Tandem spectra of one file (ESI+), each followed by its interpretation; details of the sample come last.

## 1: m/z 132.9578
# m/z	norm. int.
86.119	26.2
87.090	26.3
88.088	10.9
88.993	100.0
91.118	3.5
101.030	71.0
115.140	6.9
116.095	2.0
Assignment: Likely inorganic or metal-containing ion. This scan alone may not settle the call. tR 8.6 min.

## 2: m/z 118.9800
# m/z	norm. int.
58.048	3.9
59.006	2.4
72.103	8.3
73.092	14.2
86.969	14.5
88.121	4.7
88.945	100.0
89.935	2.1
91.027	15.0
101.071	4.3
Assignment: Likely inorganic or metal-containing ion. This scan alone may not settle the call. tR 8.6 min.

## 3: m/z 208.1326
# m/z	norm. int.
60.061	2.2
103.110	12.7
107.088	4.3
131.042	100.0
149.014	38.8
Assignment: Best ion formula, uncertain: C12H18NO2+. This scan alone may not settle the call. Much of the strong signal is not assigned to this ion. tR 8.6 min.

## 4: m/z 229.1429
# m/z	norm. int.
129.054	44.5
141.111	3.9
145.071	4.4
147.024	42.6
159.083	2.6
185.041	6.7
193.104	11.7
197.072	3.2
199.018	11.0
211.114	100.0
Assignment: Best ion formula, uncertain: C12H21O4+. This scan alone may not settle the call. Much of the strong signal is not assigned to this ion. tR 8.6 min.

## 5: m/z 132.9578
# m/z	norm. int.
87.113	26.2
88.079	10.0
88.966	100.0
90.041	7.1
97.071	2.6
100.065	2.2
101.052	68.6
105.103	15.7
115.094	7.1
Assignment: Likely inorganic or metal-containing ion. This scan alone may not settle the call. tR 8.6 min.

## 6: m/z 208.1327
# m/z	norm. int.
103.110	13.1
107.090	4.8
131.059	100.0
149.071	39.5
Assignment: Best ion formula, uncertain: C12H18NO2+. This scan alone may not settle the call. Much of the strong signal is not assigned to this ion. tR 8.6 min.

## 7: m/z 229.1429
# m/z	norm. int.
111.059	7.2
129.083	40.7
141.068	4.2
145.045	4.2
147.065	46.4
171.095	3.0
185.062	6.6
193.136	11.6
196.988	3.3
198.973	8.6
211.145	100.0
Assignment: The ion is C12H21O4+. This scan alone may not settle the call. Much of the strong signal is not assigned to this ion. tR 8.6 min.

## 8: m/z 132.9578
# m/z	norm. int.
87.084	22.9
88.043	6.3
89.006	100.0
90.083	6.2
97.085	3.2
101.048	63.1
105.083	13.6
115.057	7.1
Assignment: Likely inorganic or metal-containing ion. This scan alone may not settle the call. tR 8.6 min.

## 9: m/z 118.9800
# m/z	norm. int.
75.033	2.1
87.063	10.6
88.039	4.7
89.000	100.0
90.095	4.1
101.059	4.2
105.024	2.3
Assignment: Likely inorganic or metal-containing ion. This scan alone may not settle the call. tR 8.6 min.

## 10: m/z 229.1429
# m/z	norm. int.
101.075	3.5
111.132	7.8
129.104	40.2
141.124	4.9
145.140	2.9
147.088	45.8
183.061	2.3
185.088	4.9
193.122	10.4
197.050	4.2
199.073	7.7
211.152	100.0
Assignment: Best ion formula, uncertain: C12H21O4+. This scan alone may not settle the call. Much of the strong signal is not assigned to this ion. tR 8.6 min.

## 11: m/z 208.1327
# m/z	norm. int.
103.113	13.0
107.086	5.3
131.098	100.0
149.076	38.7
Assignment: Best ion formula, uncertain: C12H18NO2+. This scan alone may not settle the call. Much of the strong signal is not assigned to this ion. tR 8.6 min.

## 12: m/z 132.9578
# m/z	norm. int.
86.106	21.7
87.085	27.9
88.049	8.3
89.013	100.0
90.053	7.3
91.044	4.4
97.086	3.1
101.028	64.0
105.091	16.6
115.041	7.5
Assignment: Likely inorganic or metal-containing ion. This scan alone may not settle the call. tR 8.6 min.

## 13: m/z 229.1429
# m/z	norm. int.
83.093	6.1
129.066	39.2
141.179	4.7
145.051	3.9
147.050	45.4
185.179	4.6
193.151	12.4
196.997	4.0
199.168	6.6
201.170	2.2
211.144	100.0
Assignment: Best ion formula, uncertain: C12H21O4+. This scan alone may not settle the call. Much of the strong signal is not assigned to this ion. tR 8.6 min.

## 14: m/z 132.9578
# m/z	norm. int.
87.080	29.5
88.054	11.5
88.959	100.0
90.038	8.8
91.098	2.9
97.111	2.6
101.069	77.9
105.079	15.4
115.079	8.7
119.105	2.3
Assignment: Likely inorganic or metal-containing ion. This scan alone may not settle the call. tR 8.6 min.

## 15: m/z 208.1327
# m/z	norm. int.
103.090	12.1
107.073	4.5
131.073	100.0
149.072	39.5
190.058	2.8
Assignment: Best ion formula, uncertain: C12H18NO2+. This scan alone may not settle the call. tR 8.6 min.

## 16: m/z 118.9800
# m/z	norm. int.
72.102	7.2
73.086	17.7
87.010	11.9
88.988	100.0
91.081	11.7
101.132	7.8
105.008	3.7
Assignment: Likely inorganic or metal-containing ion. This scan alone may not settle the call. tR 8.6 min.

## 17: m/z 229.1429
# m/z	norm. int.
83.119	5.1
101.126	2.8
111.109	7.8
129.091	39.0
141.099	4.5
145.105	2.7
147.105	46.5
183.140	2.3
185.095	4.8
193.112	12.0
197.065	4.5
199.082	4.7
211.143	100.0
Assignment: Best ion formula, uncertain: C12H21O4+. This scan alone may not settle the call. Much of the strong signal is not assigned to this ion. tR 8.6 min.

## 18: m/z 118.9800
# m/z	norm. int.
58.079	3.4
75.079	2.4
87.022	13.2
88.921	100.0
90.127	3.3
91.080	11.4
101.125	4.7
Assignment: Likely inorganic or metal-containing ion. This scan alone may not settle the call. tR 8.7 min.

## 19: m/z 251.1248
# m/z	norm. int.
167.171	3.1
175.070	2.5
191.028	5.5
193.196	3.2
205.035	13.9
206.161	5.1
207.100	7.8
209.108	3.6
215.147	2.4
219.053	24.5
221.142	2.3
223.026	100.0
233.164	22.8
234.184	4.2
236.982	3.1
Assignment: Best ion formula, uncertain: C12H20NaO4+. This ion alone may not settle the call. Much of the strong signal is not assigned to this ion. tR 8.7 min.

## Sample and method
Organism: Homo sapiens
Acquired on: LTQ Orbitrap Velos (Thermo Scientific)
Sample metadata: material: maternal plasma
Study: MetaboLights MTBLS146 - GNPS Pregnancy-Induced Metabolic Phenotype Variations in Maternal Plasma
Tags: Homo sapiens
